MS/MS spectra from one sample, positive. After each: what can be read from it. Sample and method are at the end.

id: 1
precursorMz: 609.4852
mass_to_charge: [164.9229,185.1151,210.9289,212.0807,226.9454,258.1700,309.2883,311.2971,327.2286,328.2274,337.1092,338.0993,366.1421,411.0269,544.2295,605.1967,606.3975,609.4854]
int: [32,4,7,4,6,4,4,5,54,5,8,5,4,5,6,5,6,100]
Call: Ion formula probably C40H65O4+. This scan alone may not settle the call. Elutes at 653 s.

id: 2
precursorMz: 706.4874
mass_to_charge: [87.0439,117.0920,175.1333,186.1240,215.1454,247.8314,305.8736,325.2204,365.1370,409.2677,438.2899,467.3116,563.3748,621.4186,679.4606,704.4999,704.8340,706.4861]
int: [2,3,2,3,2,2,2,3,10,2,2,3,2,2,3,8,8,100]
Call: Small ions: 87.0439 C4H7O2+. No formula scored well. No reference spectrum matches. Elutes at 633 s.

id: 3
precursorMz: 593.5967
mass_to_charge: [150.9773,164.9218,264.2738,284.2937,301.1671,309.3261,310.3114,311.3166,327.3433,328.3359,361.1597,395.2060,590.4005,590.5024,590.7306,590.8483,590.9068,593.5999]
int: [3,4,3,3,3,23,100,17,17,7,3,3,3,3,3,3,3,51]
ion: [null,null,null,null,null,"C20H41N2+","C20H40NO+",null,null,null,null,null,null,null,null,null,null,"precursor"]
Call: [M+H]+ of C38H76N2O2; a weak lead is CCCCCCCCCCCCCCCCCC(=O)NCCNC(=O)CCCCCCCCCCCCCCCCC or something close to it. This scan alone may not settle the call. Elutes at 653 s.
Ranked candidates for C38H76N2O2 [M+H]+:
- CCCCCCCCCCCCCCCCCC(=O)NCCNC(=O)CCCCCCCCCCCCCCCCC: 0.66
- CC(C)CCCCCCCCCCCCCCC(=O)NCCNC(=O)CCCCCCCCCCCCCCC(C)C: 0.06
- not listed: 0.28

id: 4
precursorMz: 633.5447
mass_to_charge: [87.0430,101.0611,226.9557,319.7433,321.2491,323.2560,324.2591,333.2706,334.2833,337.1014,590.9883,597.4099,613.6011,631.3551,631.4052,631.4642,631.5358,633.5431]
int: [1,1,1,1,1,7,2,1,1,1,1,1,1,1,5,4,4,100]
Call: Ion formula probably C38H74NaO5+. This ion alone may not settle the call. Elutes at 637 s.

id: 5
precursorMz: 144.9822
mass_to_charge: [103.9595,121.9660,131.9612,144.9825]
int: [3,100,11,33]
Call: Likely inorganic or metal-containing ion. Elutes at 661 s.

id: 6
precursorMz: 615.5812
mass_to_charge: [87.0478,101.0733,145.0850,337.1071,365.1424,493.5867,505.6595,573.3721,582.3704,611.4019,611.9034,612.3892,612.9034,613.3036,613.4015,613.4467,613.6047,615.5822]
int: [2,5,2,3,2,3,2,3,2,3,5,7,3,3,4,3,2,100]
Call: Ion formula probably C38H76N2NaO2+. This ion alone may not settle the call. Elutes at 648 s.

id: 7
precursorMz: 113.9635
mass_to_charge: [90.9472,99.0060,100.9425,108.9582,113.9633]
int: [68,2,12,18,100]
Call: Likely inorganic or metal-containing ion. Elutes at 667 s.

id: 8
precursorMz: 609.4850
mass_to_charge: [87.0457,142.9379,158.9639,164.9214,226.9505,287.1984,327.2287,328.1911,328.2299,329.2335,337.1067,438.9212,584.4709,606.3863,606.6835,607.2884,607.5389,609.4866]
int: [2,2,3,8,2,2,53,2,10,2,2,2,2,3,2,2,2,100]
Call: Ion formula probably C40H65O4+. This scan alone may not settle the call. Elutes at 654 s.

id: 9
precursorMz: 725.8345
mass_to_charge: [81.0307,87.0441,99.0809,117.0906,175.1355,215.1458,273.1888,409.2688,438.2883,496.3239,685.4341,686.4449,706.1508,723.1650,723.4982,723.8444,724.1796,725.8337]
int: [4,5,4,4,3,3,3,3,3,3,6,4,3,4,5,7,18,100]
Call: Small ions: 99.0809 C6H11O+, 87.0441 C4H7O2+. No formula scored well. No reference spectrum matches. Elutes at 647 s.

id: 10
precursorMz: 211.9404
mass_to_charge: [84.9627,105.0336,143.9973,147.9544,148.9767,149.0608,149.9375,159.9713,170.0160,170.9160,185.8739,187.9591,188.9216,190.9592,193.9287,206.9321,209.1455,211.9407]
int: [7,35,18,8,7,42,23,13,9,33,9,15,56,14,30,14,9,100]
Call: Likely inorganic or metal-containing ion. Elutes at 667 s.

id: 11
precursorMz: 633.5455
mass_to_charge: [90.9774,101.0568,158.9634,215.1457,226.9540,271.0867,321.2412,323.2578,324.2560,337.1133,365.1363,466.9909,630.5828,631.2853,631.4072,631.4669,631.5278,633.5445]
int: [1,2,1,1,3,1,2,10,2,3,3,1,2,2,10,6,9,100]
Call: Ion formula probably C40H73O5+. Elutes at 636 s.

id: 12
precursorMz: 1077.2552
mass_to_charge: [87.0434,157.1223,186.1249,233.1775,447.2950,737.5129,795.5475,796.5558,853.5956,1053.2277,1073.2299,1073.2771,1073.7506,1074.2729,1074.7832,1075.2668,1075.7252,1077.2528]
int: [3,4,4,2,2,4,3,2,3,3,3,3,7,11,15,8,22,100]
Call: Small ions: 157.1223 C9H17O2+, 87.0434 C4H7O2+. No formula scored well. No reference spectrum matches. Elutes at 649 s.

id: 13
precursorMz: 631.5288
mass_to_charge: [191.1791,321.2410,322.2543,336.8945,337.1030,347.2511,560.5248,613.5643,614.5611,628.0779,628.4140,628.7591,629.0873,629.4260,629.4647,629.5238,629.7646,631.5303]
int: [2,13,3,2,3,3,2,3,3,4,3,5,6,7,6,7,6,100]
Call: Ion formula probably C38H72NaO5+. This scan alone may not settle the call. Elutes at 633 s.

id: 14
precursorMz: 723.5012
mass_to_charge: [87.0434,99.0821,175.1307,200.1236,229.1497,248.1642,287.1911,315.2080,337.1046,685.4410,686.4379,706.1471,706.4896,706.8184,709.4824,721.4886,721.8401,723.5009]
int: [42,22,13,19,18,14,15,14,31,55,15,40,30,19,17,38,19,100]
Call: Small ions: 87.0434 C4H7O2+. No formula scored well. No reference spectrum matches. Elutes at 641 s.

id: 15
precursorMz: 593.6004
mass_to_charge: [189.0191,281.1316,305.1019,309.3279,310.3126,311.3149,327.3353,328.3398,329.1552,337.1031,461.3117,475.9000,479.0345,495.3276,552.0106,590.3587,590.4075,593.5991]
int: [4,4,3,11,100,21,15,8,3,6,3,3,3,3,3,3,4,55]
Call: Ion formula probably C38H77N2O2+. This scan alone may not settle the call. Elutes at 652 s.

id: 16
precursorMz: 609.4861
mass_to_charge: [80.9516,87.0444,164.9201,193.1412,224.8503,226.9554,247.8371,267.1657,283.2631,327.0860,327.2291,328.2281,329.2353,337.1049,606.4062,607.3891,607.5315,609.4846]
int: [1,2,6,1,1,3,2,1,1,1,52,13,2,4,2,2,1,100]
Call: Ion formula probably C40H65O4+. This scan alone may not settle the call. Elutes at 655 s.

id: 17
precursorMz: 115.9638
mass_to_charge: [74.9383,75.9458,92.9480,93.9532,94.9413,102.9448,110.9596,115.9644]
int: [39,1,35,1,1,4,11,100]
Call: Likely inorganic or metal-containing ion. Elutes at 664 s.

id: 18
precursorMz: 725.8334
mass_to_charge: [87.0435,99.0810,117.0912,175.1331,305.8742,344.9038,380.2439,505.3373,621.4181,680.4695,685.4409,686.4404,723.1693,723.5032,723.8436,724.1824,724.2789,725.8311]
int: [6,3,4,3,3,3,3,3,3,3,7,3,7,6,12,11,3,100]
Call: Small ions: 117.0912 C6H13O2+, 99.0810 C6H11O+, 87.0435 C4H7O2+. No formula scored well. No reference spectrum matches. Elutes at 646 s.

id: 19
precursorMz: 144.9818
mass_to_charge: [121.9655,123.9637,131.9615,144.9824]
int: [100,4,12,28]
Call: Likely inorganic or metal-containing ion. Elutes at 661 s.

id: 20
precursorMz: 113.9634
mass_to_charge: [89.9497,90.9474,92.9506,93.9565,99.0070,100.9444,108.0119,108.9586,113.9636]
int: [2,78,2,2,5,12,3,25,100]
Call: Likely inorganic or metal-containing ion. Elutes at 666 s.

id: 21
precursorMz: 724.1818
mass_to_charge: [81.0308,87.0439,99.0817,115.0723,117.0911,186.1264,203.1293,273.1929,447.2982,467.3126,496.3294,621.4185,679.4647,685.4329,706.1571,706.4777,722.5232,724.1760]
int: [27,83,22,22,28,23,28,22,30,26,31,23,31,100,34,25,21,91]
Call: Small ions: 117.0911 C6H13O2+, 87.0439 C4H7O2+. No formula scored well. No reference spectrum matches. Elutes at 645 s.

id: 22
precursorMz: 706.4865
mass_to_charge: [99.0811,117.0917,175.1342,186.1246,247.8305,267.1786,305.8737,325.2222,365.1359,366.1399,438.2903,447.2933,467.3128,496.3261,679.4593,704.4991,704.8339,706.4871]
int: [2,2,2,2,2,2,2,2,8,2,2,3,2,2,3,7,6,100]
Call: Small ions: 117.0917 C6H13O2+, 99.0811 C6H11O+. No formula scored well. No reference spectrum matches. Elutes at 634 s.

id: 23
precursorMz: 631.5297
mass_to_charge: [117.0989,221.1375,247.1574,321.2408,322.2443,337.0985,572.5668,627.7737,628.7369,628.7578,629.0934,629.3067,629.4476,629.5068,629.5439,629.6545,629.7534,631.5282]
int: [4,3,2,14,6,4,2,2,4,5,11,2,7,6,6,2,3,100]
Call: Ion formula probably C40H71O5+. Elutes at 635 s.

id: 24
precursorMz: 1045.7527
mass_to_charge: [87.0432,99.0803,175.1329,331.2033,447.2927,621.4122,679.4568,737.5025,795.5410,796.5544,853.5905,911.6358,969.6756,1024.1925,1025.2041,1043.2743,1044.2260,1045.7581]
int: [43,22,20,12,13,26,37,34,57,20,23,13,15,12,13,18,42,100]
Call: Small ions: 99.0803 C6H11O+, 87.0432 C4H7O2+. No formula scored well. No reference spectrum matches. Elutes at 633 s.

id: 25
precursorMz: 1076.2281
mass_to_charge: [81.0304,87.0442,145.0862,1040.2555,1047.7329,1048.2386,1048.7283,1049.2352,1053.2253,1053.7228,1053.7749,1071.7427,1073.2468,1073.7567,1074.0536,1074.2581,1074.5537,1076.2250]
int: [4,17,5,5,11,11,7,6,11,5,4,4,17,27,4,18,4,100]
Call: Small ions: 145.0862 C7H13O3+, 87.0442 C4H7O2+. No formula scored well. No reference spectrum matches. Elutes at 640 s.

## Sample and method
Organism: Homo sapiens
Mass spectrometer: maXis
Sample: material: feces
Data set: Danone fermentation study
